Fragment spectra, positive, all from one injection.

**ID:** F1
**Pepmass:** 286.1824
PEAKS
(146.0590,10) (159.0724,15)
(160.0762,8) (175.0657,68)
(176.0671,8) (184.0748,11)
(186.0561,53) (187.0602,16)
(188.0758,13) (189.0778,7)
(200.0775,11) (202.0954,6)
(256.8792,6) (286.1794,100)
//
Likely calcium adduct ion: CaC15H29NNa+. Elutes at 508 s.

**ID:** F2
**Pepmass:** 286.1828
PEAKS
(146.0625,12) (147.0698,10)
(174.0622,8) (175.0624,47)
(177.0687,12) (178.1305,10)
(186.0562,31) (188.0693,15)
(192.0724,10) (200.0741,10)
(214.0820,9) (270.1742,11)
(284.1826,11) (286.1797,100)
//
Best ion formula, uncertain: C18H24NO2+. This scan alone may not settle the call. Elutes at 515 s.

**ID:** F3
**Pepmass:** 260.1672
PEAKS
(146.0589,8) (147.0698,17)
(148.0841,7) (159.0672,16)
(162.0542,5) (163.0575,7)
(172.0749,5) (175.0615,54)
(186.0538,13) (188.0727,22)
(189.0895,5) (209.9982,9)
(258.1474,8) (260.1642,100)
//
Likely calcium adduct ion: CaC15H26N+. Elutes at 515 s.

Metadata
Species: Pseudomonas aeruginosa
MS platform: microTOF LC
Study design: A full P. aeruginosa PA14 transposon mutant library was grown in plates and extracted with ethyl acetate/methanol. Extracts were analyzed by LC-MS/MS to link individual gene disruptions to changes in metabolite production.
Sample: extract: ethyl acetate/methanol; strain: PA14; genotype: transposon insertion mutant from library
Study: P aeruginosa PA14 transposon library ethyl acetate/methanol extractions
